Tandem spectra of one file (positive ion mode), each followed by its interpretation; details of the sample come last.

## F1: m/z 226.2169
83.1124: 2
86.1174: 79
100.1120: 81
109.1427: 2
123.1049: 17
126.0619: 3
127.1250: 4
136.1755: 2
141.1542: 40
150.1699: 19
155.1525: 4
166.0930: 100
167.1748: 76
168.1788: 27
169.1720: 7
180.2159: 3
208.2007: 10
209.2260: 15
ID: Ion formula probably C14H28NO+. A better scan would help confirm this. RT 1490 s.

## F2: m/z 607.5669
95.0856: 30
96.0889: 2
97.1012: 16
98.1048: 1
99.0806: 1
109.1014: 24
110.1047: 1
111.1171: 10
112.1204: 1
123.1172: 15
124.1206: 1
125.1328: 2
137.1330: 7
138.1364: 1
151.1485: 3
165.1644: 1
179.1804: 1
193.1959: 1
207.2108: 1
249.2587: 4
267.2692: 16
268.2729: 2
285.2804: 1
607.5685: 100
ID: Composition C39H75O4+; not identified further. Likely class: Glycerolipids. (p = 1.00). RT 1491 s.
Peak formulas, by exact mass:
  m/z 607.5685 C39H75O4+ precursor
  m/z 267.2692 C18H35O+
  m/z 249.2587 C18H33+
  m/z 193.1959 C14H25+
  m/z 165.1644 C12H21+
  m/z 151.1485 C11H19+
  m/z 137.1330 C10H17+
  m/z 125.1328 C9H17+
  m/z 123.1172 C9H15+
  m/z 111.1171 C8H15+
  m/z 109.1014 C8H13+
  m/z 97.1012 C7H13+
  m/z 95.0856 C7H11+

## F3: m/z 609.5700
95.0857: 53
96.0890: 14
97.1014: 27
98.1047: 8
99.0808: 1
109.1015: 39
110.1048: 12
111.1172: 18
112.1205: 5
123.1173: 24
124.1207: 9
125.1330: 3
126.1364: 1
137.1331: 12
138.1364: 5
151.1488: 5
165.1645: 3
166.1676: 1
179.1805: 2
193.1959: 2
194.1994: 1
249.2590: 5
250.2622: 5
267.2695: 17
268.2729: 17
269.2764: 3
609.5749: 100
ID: Fragments with one fitting formula: 151.1488 C11H19+, 137.1331 C10H17+, 125.1330 C9H17+, 123.1173 C9H15+, 111.1172 C8H15+, 109.1015 C8H13+, 97.1014 C7H13+, 95.0857 C7H11+. RT 1492 s.

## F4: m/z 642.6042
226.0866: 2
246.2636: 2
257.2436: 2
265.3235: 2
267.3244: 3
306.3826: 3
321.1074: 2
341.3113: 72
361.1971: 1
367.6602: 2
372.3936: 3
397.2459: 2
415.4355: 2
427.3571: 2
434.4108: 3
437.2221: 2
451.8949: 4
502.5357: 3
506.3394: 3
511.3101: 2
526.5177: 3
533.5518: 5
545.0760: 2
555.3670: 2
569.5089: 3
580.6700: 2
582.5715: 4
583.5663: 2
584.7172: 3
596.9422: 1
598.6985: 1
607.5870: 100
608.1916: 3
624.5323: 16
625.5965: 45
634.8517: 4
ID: Ion formula probably C39H80NO5+. RT 1494 s.

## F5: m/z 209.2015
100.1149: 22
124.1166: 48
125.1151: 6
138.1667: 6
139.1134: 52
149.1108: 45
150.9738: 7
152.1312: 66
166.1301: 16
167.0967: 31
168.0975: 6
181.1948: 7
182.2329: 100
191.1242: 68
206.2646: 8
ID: Composition C13H25N2+; not identified further. A better scan would help confirm this. RT 1496 s.

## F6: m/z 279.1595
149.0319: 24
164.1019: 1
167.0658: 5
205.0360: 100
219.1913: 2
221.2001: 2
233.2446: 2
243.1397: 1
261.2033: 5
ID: Composition C16H23O4+; not identified further. A better scan would help confirm this. Much of the strong signal is not assigned to this ion. RT 1508 s.

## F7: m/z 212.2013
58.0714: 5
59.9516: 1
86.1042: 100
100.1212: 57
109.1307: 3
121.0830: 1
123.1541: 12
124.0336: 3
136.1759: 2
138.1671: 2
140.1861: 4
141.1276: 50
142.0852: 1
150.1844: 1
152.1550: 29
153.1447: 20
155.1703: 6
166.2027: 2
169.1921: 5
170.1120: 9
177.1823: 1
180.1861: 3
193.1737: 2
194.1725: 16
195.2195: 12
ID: Ion formula probably C13H26NO+. RT 1514 s.

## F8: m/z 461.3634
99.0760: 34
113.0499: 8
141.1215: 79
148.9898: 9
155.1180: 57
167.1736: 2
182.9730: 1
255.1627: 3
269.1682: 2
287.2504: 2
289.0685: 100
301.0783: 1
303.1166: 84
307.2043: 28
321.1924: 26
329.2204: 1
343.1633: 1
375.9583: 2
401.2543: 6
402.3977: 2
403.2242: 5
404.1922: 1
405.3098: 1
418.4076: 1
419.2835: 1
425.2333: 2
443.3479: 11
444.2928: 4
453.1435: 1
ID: Composition C29H49O4+; not identified further. A better scan would help confirm this. Much of the strong signal is not assigned to this ion. RT 1517 s.

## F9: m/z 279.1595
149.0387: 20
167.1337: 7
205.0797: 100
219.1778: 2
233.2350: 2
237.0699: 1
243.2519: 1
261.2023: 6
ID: Composition C16H23O4+; not identified further. A better scan would help confirm this. Much of the strong signal is not assigned to this ion. RT 1543 s.

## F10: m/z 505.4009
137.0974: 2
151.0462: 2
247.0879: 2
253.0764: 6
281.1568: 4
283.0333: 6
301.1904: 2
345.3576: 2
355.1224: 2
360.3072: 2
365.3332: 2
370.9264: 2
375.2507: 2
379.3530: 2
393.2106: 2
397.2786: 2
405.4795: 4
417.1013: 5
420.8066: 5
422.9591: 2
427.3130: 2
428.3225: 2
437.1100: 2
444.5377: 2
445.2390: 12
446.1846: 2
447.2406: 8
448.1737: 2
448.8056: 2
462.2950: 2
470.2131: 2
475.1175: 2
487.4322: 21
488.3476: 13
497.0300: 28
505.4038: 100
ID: Ion formula probably C30H53N2O4+. A better scan would help confirm this. RT 1544 s.

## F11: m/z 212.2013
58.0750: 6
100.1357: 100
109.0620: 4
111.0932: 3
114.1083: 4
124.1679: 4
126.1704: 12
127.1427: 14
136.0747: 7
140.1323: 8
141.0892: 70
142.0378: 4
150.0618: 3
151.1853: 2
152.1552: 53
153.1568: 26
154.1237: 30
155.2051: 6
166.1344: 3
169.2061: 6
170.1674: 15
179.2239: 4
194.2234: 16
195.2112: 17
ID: Ion formula probably C13H26NO+. RT 1551 s.

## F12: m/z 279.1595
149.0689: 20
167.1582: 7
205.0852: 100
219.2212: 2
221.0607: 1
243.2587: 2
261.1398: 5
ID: Composition C16H23O4+; not identified further. A better scan would help confirm this. RT 1565 s.

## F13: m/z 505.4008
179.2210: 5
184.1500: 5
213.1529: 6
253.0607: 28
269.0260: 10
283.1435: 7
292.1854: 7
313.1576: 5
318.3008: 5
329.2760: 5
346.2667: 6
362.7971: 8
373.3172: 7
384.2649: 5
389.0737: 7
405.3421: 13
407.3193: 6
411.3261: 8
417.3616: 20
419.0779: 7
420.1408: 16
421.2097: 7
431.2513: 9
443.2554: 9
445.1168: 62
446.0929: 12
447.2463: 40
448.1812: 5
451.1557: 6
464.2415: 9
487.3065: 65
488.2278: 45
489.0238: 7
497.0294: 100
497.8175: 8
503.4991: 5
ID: Ion formula probably C30H53N2O4+. A better scan would help confirm this. Much of the strong signal is not assigned to this ion. RT 1566 s.

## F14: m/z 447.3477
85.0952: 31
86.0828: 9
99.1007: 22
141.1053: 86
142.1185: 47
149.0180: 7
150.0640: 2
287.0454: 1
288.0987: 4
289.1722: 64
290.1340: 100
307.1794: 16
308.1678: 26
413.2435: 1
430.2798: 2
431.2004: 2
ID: Ion formula probably C28H47O4+. A better scan would help confirm this. Much of the strong signal is not assigned to this ion. RT 1569 s.

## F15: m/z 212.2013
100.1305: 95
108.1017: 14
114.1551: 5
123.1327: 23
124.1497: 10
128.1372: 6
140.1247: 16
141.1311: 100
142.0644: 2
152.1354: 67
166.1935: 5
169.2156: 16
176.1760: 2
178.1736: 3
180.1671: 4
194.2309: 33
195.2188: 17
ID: Ion formula probably C13H26NO+. RT 1573 s.

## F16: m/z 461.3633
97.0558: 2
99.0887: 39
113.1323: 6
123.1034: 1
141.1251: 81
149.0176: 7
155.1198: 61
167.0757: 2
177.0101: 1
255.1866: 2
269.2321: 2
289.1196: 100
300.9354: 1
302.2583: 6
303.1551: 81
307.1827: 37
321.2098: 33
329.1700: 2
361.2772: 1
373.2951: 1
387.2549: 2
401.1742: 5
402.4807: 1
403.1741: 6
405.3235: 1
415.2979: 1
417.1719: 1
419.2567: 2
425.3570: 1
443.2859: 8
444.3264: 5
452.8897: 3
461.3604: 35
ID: Ion formula probably C29H49O4+. Another ion of the same compound would help confirm this. Much of the strong signal is not assigned to this ion. RT 1578 s.

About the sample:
Mass spectrometer: LTQ Velos ETD
Run type: pooled QC
Method: LC-MS/MS lipidomics, positive mode
Project: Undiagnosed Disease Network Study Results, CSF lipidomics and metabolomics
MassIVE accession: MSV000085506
